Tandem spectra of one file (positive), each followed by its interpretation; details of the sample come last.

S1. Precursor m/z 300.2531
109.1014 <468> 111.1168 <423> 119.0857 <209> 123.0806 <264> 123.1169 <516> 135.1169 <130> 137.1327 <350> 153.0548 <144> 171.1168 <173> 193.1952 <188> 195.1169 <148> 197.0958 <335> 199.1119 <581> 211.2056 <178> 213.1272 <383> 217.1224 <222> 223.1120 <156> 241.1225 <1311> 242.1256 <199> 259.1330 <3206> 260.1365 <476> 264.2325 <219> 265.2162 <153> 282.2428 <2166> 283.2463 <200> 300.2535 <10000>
Losses from the precursor: H2O to 282.2428. Assigned ions: 282.2428 C17H32NO2+, 123.1169 C9H15+, 111.1168 C8H15+, 109.1014 C8H13+. Best ion formula, uncertain: C17H34NO3+. Retention 294 s.

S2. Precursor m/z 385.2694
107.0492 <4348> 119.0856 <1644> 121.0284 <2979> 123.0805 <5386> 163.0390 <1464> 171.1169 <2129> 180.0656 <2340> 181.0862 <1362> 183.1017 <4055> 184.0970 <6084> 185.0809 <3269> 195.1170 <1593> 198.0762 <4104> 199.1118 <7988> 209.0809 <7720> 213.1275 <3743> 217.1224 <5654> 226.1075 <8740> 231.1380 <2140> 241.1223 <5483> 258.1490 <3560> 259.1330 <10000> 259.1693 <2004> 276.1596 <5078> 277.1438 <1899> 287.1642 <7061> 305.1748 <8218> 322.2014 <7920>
Low-mass fragments fit 171.1169 C13H15+, 123.0805 C8H11O+, 119.0856 C9H11+, 107.0492 C7H7O+. Retention 294 s.

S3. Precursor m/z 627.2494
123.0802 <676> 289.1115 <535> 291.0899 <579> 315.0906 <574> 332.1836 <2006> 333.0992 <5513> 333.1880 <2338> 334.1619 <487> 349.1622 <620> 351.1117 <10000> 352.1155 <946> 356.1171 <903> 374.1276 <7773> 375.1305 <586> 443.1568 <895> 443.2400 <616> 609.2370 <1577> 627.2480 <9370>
Losses from the precursor: H2O to 609.2370. Ranked ion formulas (unconfirmed): C27H39N4O13+ (100% of fragment height). Retention 295 s.

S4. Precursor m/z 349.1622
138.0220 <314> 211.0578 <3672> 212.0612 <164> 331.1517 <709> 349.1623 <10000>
Losses from the precursor: H2O to 331.1517. Peaks explained: 331.1517 C17H24NaO5+, 211.0578 C8H12NaO5+. Likely formula C17H26O6 ([M+Na]+, ion C17H26NaO6+). Retention 296 s.

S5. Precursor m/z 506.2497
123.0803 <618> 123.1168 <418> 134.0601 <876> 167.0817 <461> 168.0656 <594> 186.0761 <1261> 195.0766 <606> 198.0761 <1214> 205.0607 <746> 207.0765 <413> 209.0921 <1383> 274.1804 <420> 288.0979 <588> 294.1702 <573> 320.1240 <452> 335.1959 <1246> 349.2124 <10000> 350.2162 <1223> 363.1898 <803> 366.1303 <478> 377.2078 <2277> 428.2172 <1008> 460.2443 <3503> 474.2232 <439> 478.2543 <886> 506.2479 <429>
Losses from the precursor: CH2O2 to 460.2443, C5H7NO3 to 377.2078. Fragment formulas: 460.2443 C24H34N3O6+, 377.2078 C20H29N2O5+, 349.2124 C19H29N2O4+, 209.0921 C10H13N2O3+. Likely formula C25H35N3O8 ([M+H]+, ion C25H36N3O8+). Retention 301 s.

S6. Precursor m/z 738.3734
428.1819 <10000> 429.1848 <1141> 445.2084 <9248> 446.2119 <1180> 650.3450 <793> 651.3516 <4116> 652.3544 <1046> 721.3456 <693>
Ranked ion formulas (unconfirmed): C43H52N3O8+ (94% of fragment height). Retention 301 s.

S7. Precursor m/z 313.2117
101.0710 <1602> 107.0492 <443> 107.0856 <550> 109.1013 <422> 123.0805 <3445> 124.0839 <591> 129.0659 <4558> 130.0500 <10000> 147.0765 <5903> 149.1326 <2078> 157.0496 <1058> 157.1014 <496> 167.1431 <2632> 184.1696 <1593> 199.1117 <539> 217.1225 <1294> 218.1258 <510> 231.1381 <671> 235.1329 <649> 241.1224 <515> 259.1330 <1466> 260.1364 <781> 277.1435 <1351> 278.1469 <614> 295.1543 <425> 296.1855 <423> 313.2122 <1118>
Losses from the precursor: C5H7NO3 to 184.1696. Assigned ions: 167.1431 C11H19O+, 149.1326 C11H17+, 147.0765 C5H11N2O3+, 130.0500 C5H8NO3+, 129.0659 C5H9N2O2+, 123.0805 C8H11O+. Likely formula C16H28N2O4 ([M+H]+, ion C16H29N2O4+). Likely class: Carboxylic acids and derivatives. Retention 302 s.

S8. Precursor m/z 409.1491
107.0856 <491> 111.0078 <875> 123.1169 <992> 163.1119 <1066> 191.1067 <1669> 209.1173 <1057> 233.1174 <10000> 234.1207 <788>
Losses from the precursor: C6H8O6 to 233.1174. Fragment formulas: 233.1174 C14H17O3+, 191.1067 C12H15O2+. Likely formula C20H24O9 ([M+H]+, ion C20H25O9+). Retention 303 s.

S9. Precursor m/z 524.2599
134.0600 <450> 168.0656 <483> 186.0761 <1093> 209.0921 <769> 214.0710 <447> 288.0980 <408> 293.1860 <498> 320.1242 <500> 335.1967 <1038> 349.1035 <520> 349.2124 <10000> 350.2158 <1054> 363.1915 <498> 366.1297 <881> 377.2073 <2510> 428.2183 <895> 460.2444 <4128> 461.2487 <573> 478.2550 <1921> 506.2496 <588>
Losses from the precursor: CH2O2 to 478.2550, CH2O2 + H2O to 460.2444. Assigned ions: 460.2444 C24H34N3O6+, 349.2124 C19H29N2O4+. Likely formula C25H37N3O9 ([M+H]+, ion C25H38N3O9+). Retention 304 s.

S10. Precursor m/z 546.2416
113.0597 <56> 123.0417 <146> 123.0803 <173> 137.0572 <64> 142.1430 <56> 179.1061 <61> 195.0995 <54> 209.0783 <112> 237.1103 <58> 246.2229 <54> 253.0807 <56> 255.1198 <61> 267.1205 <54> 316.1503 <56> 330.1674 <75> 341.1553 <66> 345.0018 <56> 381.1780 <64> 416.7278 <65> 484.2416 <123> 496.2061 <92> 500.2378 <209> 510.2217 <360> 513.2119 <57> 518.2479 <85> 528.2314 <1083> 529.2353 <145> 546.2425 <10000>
Losses from the precursor: H2O to 528.2314, 2 H2O to 510.2217, CH2O2 to 500.2378. Likely formula C25H37N3O9 ([M+Na]+, ion C25H37N3NaO9+). This ion alone may not settle the call. Retention 305 s.

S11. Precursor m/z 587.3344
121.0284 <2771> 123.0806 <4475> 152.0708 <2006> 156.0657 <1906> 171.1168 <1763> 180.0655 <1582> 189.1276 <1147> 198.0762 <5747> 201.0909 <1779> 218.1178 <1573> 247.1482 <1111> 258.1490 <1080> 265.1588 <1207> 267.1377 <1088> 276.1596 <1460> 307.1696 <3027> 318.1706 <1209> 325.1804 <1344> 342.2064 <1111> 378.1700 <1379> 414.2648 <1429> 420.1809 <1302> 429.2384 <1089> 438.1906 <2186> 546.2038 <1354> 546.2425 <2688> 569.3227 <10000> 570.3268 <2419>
Losses from the precursor: H2O to 569.3227. Low-mass fragments fit 171.1168 C13H15+, 156.0657 C7H10NO3+, 152.0708 C8H10NO2+, 123.0806 C8H11O+. Retention 308 s.

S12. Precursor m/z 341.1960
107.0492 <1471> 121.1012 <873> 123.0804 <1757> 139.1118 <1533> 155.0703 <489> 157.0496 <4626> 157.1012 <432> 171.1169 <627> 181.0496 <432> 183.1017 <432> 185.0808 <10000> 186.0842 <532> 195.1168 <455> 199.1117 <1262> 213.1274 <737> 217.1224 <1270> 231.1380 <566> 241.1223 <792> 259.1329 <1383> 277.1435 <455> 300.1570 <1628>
Main product ions: 185.0808 C9H13O4+, 157.0496 C7H9O4+, 123.0804 C8H11O+. Best ion formula, uncertain: C18H29O6+. Retention 322 s.

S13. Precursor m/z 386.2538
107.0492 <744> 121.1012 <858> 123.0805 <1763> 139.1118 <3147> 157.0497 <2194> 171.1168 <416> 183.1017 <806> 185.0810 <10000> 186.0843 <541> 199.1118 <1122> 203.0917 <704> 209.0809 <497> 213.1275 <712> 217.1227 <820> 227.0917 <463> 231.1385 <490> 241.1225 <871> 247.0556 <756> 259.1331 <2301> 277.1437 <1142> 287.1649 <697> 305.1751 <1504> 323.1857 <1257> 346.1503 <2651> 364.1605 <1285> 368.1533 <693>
Main product ions: 185.0810 C9H13O4+, 139.1118 C9H15O+. Likely formula C20H32O6 ([M+NH4]+, ion C20H36NO6+). Retention 323 s.

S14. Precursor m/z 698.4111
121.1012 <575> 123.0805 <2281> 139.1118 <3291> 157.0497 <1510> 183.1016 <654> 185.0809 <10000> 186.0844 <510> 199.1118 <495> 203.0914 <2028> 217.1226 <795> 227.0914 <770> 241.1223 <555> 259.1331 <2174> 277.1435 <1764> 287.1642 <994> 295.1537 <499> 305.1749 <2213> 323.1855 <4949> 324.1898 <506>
Ranked ion formulas (unconfirmed): C36H60NO12+ (94% of fragment height). Top candidate: [M+NH4]+ of C36H56O12. Assuming C36H60NO12+: main product ions: 323.1855 C18H27O5+, 185.0809 C9H13O4+. Retention 324 s.

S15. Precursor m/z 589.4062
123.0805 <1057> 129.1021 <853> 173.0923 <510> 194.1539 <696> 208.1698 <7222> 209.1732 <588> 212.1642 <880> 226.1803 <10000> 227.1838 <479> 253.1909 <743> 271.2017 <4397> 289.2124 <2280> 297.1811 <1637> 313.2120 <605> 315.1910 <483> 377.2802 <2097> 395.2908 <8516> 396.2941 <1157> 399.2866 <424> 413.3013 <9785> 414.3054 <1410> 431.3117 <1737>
Likely formula C30H56N2O9 ([M+H]+, ion C30H57N2O9+). Likely class: Carboxylic acids and derivatives. Retention 325 s.

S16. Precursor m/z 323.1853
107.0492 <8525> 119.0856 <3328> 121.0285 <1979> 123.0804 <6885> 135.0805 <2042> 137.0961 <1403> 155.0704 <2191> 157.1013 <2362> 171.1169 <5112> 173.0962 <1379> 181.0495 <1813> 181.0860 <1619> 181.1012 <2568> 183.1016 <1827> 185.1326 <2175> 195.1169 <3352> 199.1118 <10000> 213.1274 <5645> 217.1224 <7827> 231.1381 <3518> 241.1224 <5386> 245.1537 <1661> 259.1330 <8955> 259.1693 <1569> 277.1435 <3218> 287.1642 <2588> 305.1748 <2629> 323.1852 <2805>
Losses from the precursor: H2O to 305.1748, 2 H2O to 287.1642, C2H6O to 277.1435, CH2O2 + H2O to 259.1693. Fragment formulas: 259.1330 C16H19O3+, 241.1224 C16H17O2+, 217.1224 C14H17O2+, 213.1274 C15H17O+, 123.0804 C8H11O+, 107.0492 C7H7O+. Likely formula C18H26O5 ([M+H]+, ion C18H27O5+). Retention 326 s.

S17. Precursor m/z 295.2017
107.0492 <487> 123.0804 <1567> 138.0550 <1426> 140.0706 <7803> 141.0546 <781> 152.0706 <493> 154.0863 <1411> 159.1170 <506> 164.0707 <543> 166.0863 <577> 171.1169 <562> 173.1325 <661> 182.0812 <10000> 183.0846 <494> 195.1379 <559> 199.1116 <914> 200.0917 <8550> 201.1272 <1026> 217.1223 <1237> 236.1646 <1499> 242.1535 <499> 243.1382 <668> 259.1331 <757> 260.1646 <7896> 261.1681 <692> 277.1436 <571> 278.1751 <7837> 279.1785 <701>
Losses from the precursor: NH3 to 278.1751, H2O + NH3 to 260.1646. Assigned ions: 260.1646 C16H22NO2+, 182.0812 C9H12NO3+. Likely formula C16H23NO3 ([M+NH4]+, ion C16H27N2O3+). Retention 329 s.

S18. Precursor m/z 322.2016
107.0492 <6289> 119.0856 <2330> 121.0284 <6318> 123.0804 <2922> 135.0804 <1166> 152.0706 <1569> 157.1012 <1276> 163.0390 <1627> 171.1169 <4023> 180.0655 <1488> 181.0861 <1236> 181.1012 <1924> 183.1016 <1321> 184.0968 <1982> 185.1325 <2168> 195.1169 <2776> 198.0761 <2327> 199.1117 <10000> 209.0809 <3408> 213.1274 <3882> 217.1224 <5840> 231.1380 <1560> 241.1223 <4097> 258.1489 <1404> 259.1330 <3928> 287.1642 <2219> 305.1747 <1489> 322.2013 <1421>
Losses from the precursor: NH3 to 305.1747, H2O + NH3 to 287.1642, C3H9NO2 to 231.1380. Assigned ions: 121.0284 C7H5O2+, 107.0492 C7H7O+. Likely formula C18H27NO4 ([M+H]+, ion C18H28NO4+). Retention 329 s.
Possible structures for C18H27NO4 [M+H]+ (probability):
C=CC(C)=CC(C)C(=O)C=CCC(CC(N)=O)CC(=O)OCC (in silico) 0.10
other 0.90

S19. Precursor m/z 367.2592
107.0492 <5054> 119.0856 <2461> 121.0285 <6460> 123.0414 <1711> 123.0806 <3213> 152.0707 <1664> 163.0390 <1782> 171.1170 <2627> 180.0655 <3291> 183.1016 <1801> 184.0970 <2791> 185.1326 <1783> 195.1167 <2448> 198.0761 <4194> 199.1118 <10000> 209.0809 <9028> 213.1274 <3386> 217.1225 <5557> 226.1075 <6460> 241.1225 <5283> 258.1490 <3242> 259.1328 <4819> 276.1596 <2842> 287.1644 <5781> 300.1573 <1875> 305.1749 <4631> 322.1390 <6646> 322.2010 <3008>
Losses from the precursor: C2H7N to 322.2010. Low-mass fragments fit 171.1170 C13H15+, 152.0707 C8H10NO2+, 123.0806 C8H11O+, 119.0856 C9H11+, 107.0492 C7H7O+. Retention 330 s.

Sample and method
Organism or sample type: Streptomyces sp.
Mass spectrometer: Q Exactive
This injection: material: culture extract; method: C18 reversed phase, positive mode DDA, Q Exactive; medium: ISP-2 agar; extract: methanol; time: 14 days
Title: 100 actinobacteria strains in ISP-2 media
